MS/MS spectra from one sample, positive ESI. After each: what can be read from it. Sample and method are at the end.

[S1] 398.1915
70.0654 [225](C4H8N+)  72.0810 [107](C4H10N+)  86.0964 [208](C5H12N+)  110.0713 [137](C5H8N3+)  120.0808 [128](C8H10N+)  316.1647 [102](C17H22N3O3+ loss of CH6O4)  334.1754 [162](C17H24N3O4+ loss of CH2O2 + H2O)  352.1865 [652](C17H26N3O5+ loss of CH2O2)  353.1905 [137]  398.1919 [999](C18H28N3O7+ (precursor))
Annotation: Tentative composition C18H28N3O7+. Estimated probability 0.72. Elutes at 116 s.

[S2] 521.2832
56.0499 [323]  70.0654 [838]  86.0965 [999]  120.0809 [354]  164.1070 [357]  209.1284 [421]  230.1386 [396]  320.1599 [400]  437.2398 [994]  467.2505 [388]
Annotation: Precursor loses 3 H2O to 467.2505. Low-mass fragments fit 120.0809 C8H10N+, 86.0965 C5H12N+, 70.0654 C4H8N+, 56.0499 C3H6N+. Commonly read as 120.0809 (phenylalanine immonium), 86.0965 (leucine or isoleucine immonium), 70.0654 (proline immonium), though other structures fit. Elutes at 113 s.

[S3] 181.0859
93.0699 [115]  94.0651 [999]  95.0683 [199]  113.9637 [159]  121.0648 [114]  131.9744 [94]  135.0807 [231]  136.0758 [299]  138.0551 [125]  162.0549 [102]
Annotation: Tentative composition C10H13O3+. Much of the strong signal is not assigned to this ion. Elutes at 112 s.

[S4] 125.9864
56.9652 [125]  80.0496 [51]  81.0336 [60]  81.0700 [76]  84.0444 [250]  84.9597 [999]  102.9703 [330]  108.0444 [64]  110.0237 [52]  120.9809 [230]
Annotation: Reads as calcium adduct ion (CaC3H4NO2+). Estimated probability 0.65. Elutes at 113 s.

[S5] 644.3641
70.0654 [368](C4H8N+)  72.0810 [999](C4H10N+)  102.0550 [305](C4H8NO2+)  129.0659 [587](C5H9N2O2+)  171.1491 [602](C9H19N2O+)  199.1443 [379](C10H19N2O2+)  256.1652 [438](C12H22N3O3+)  258.1079 [453](C10H16N3O5+)  357.1768 [460]  456.2451 [396](C20H34N5O7+ loss of C8H16N2O3)
Annotation: Likely formula C28H49N7O10 ([M+H]+, ion C28H50N7O10+). Class: Carboxylic acids and derivatives. Estimated probability 0.87. Elutes at 111 s.
Structure candidates for C28H49N7O10 [M+H]+, most likely first: CC(NC(=O)C(NC(=O)C(CCC(=O)O)NC(=O)C(C)NC(=O)CNC(=O)C(NC(=O)C(N)C(C)C)C(C)C)C(C)C)C(=O)O (in silico), p=10%; something else, p=90%

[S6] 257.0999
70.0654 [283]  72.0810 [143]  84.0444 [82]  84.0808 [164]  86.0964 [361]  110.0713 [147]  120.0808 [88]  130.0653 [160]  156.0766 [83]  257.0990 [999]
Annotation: Low-mass fragments fit 156.0766 C6H10N3O2+, 130.0653 C9H8N+, 120.0808 C8H10N+, 86.0964 C5H12N+, 84.0808 C5H10N+, 84.0444 C4H6NO+, 72.0810 C4H10N+, 70.0654 C4H8N+. Commonly read as 130.0653 (indole methylene), 120.0808 (phenylalanine immonium), 86.0964 (leucine or isoleucine immonium), though other structures fit. Elutes at 117 s.

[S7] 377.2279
70.0654 [498](C4H8N+)  72.0810 [248](C4H10N+)  86.0964 [779](C5H12N+)  110.0713 [178]  120.0808 [160](C8H10N+)  164.1070 [441](C10H14NO+)  166.1226 [181](C10H16NO+)  200.1275 [333](C10H18NO3+ loss of C7H15NO4)  323.1960 [999](C17H27N2O4+ loss of 3 H2O)  324.1993 [233]
Annotation: Likely formula C17H32N2O7 ([M+H]+, ion C17H33N2O7+). Estimated probability 0.88. Elutes at 116 s.

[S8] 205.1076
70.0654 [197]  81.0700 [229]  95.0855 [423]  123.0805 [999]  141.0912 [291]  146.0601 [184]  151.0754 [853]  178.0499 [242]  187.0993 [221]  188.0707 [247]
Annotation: Precursor loses 3 H2O to 151.0754, CH2O2 + H2O to 141.0912. Low-mass fragments fit 95.0855 C7H11+, 81.0700 C6H9+, 70.0654 C4H8N+. Commonly read as 70.0654 (proline immonium), though other structures fit. Elutes at 112 s.

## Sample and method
Sample origin: Mus musculus
Instrument: Q-Exactive
Preparation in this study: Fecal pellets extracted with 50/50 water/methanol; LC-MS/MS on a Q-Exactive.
Sample metadata: cage: 7; time: collection 11; extract: 50/50 water/methanol; material: feces; treatment: room air control; genotype: LDLR knockout; latitude and longitude as deposited: 32.84 N, 117.26 W; dose: 6 weeks; setting: On counter; medium: high-fat diet
Data set: Mouse Fecal Metabolites
